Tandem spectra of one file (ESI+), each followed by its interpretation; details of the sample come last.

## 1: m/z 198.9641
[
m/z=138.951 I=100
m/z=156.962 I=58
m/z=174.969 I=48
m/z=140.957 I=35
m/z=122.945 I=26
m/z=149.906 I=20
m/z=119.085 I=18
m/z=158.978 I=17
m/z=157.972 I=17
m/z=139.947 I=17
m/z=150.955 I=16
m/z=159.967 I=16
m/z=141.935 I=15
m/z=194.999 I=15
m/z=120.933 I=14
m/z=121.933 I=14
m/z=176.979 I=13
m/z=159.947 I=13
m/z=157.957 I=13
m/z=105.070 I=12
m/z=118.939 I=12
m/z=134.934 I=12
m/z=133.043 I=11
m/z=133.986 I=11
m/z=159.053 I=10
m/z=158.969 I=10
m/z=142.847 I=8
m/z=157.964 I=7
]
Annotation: Likely inorganic or metal-containing ion. A better scan would help confirm this. Elutes at 117 s.

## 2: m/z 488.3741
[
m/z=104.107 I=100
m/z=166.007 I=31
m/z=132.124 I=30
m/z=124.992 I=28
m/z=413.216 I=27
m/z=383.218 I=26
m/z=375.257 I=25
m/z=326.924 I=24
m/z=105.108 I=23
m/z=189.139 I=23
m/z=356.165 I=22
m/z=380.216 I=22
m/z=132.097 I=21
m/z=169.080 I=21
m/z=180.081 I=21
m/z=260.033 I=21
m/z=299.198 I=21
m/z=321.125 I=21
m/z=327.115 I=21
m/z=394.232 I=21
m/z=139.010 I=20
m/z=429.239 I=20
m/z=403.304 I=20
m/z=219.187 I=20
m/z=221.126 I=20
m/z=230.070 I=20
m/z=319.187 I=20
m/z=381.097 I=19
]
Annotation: Best ion formula, uncertain: C30H50NO4+. Some main peaks are unassigned, so the spectrum may be mixed. Elutes at 360 s.

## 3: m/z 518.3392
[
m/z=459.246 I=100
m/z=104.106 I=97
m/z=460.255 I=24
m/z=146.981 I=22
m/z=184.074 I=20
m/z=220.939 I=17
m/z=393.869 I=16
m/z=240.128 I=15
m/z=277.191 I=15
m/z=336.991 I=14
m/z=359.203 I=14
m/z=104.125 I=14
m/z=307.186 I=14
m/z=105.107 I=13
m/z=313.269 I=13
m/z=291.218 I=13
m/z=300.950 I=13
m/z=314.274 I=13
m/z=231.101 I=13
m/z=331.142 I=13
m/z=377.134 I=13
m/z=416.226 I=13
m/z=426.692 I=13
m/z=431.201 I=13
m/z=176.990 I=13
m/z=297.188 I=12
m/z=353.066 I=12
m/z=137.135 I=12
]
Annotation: Best ion formula, uncertain: C23H52NO9S+. This spectrum alone may not be enough to confirm it. Elutes at 375 s.

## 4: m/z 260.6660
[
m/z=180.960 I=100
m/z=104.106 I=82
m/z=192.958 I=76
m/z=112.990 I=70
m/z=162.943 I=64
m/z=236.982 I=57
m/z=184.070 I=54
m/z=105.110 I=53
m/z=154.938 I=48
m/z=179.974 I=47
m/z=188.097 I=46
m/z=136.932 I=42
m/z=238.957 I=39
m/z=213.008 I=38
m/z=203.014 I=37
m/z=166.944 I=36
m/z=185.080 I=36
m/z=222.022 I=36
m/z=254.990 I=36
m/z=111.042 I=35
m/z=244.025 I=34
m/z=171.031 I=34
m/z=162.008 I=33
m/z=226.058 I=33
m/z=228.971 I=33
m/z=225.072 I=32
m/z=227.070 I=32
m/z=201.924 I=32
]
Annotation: Likely inorganic or metal-containing ion. A better scan would help confirm this. Elutes at 381 s.

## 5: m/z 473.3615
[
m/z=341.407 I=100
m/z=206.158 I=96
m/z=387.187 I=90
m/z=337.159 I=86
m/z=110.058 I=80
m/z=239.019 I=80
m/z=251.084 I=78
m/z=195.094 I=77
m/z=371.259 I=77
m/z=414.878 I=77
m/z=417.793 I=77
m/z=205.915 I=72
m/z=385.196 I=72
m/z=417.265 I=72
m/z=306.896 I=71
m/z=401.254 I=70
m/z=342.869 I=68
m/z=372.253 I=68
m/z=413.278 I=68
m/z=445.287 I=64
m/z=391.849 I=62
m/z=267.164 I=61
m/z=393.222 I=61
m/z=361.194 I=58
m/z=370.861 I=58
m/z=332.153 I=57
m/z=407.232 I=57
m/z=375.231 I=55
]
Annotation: Best ion formula, uncertain: C30H49O4+. A better scan would help confirm this. Some main peaks are unassigned, so the spectrum may be mixed. Elutes at 422 s.

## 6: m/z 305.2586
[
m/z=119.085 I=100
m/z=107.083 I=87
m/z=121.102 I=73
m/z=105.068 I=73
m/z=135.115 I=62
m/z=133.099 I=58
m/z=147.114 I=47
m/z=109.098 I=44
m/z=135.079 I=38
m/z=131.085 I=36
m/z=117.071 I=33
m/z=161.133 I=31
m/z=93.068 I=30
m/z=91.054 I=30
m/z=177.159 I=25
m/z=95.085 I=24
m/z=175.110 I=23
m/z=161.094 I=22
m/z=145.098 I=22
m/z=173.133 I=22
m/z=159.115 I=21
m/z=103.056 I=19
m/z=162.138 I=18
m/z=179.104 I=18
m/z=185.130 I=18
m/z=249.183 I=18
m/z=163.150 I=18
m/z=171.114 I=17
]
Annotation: Best ion formula, uncertain: C19H33N2O+. Some main peaks are unassigned, so the spectrum may be mixed. Elutes at 475 s.

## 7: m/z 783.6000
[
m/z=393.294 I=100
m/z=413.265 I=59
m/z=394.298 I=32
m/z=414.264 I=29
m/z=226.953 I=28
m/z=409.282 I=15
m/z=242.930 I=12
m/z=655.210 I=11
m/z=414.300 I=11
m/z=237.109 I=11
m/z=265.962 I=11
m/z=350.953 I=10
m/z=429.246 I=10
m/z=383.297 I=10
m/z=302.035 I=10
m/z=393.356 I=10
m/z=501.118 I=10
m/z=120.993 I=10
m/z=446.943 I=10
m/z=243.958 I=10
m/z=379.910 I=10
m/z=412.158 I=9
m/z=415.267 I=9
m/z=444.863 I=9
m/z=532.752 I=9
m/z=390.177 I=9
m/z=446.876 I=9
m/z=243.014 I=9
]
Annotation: Best ion formula, uncertain: C44H84N2O7P+. This ion alone may not settle the call. Elutes at 558 s.

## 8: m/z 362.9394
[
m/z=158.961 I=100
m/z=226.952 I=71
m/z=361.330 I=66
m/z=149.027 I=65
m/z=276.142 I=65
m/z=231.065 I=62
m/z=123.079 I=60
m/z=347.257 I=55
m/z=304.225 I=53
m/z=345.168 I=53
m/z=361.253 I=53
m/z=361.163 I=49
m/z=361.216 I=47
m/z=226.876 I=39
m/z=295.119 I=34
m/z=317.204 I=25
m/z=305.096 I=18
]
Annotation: Likely inorganic or metal-containing ion. A better scan would help confirm this. Elutes at 559 s.

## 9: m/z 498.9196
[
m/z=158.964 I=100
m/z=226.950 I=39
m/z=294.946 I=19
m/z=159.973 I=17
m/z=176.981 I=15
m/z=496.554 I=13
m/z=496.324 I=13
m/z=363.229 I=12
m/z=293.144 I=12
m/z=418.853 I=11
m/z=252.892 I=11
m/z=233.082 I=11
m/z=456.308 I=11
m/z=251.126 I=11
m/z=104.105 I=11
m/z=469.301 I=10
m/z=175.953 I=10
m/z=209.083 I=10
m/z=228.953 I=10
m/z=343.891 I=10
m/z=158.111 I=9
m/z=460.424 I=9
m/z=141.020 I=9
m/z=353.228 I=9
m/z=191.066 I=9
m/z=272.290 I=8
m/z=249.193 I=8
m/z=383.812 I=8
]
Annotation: Likely inorganic or metal-containing ion. A better scan would help confirm this. Elutes at 599 s.

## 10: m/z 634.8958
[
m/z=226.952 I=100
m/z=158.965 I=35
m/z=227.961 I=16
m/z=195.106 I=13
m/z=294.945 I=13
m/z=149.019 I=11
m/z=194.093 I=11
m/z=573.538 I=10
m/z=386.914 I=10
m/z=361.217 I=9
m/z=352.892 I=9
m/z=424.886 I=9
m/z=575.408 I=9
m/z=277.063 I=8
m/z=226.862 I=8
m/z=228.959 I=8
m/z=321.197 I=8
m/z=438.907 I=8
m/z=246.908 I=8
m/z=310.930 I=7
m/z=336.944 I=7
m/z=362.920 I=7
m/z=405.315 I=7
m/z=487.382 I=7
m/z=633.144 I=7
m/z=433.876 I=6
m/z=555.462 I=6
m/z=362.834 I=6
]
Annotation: Likely inorganic or metal-containing ion. A better scan would help confirm this. Elutes at 599 s.

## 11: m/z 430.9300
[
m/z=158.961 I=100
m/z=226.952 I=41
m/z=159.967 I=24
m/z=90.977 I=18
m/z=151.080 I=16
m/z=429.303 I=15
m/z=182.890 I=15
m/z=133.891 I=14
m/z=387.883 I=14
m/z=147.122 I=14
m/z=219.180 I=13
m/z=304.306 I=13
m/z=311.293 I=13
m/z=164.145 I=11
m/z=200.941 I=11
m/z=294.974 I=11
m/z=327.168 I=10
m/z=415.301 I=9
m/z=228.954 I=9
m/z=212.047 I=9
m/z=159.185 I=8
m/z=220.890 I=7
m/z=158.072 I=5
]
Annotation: Likely inorganic or metal-containing ion. A better scan would help confirm this. Elutes at 624 s.

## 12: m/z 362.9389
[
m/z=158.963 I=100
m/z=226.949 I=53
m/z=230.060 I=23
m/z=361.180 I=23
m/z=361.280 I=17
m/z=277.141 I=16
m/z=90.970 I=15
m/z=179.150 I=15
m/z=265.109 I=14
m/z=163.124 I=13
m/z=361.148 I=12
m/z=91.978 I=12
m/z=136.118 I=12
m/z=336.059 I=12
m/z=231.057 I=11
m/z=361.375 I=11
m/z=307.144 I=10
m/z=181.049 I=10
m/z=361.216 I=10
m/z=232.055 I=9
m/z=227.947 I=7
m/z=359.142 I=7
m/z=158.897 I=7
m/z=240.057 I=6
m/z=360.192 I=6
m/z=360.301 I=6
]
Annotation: Likely inorganic or metal-containing ion. A better scan would help confirm this. Elutes at 626 s.

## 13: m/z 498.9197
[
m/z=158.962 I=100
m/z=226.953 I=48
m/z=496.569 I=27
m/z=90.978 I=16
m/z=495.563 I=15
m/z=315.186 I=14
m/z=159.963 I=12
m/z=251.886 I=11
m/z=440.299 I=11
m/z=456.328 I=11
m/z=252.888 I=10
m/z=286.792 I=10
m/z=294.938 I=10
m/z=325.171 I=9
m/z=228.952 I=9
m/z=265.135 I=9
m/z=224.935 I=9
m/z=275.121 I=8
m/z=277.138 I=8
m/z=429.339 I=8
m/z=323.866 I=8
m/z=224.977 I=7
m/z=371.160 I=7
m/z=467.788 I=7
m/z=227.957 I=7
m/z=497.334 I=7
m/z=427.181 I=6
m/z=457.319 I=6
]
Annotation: Likely inorganic or metal-containing ion. A better scan would help confirm this. Elutes at 630 s.

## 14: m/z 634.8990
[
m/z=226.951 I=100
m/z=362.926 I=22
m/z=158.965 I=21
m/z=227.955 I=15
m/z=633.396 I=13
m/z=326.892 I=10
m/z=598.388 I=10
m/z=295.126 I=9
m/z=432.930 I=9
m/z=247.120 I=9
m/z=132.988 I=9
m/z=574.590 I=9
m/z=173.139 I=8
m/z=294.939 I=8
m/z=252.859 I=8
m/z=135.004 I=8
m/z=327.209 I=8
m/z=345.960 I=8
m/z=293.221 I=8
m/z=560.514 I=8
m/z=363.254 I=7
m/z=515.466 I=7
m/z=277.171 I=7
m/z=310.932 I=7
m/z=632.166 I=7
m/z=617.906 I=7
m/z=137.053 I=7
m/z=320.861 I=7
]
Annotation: Likely inorganic or metal-containing ion. A better scan would help confirm this. Elutes at 633 s.

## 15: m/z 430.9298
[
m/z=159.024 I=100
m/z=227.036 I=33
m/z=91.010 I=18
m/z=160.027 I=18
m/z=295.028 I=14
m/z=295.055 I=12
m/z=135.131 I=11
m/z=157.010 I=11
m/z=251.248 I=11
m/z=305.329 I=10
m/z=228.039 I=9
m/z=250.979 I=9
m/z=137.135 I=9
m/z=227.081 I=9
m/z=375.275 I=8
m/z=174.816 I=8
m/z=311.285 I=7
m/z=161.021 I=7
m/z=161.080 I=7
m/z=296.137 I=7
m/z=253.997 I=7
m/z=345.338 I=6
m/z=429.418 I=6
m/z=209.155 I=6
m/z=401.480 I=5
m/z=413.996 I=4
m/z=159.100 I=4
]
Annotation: Likely inorganic or metal-containing ion. A better scan would help confirm this. Elutes at 657 s.

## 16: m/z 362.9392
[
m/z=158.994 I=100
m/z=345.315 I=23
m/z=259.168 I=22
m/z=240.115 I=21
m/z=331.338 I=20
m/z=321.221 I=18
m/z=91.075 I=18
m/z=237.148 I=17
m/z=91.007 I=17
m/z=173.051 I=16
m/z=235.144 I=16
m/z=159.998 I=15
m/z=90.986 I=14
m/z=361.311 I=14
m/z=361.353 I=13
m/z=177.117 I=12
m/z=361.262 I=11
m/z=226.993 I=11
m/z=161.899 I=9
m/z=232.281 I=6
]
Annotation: Likely inorganic or metal-containing ion. A better scan would help confirm this. Elutes at 660 s.

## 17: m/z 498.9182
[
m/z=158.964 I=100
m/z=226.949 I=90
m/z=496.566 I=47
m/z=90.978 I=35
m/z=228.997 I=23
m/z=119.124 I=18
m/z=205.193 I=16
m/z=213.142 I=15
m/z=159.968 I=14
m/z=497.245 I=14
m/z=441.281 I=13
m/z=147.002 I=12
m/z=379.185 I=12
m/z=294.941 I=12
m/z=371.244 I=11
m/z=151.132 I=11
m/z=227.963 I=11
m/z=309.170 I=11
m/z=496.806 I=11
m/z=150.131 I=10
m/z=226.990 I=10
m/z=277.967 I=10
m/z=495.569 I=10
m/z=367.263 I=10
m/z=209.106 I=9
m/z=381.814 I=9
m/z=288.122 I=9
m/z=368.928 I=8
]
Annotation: Likely inorganic or metal-containing ion. A better scan would help confirm this. Elutes at 662 s.

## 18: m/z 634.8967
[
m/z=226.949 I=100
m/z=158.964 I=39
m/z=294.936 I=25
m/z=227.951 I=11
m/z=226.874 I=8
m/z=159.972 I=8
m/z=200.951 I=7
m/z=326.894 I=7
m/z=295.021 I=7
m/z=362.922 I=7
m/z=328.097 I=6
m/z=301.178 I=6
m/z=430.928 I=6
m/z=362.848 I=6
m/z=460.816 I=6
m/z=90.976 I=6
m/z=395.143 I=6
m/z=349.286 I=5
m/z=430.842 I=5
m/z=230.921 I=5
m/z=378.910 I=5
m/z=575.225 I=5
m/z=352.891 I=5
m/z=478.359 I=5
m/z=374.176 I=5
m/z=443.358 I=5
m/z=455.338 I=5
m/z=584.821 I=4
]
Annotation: Likely inorganic or metal-containing ion. A better scan would help confirm this. Elutes at 664 s.

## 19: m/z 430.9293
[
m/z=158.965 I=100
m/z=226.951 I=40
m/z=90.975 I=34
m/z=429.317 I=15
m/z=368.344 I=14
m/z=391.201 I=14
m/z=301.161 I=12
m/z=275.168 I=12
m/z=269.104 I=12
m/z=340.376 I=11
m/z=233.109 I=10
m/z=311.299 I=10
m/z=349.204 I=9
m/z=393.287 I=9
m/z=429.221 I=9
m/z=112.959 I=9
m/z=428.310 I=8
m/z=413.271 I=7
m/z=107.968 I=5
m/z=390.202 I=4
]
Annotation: Likely inorganic or metal-containing ion. A better scan would help confirm this. Elutes at 690 s.

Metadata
Sample origin: Acropora yongei
Mass spectrometer: maXis
Preparation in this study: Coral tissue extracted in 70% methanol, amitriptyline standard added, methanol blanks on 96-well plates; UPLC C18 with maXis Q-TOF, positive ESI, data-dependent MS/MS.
This injection: extract: 70% methanol; method: C18 UPLC, positive ESI, maXis Q-TOF; material: coral tissue extract
Data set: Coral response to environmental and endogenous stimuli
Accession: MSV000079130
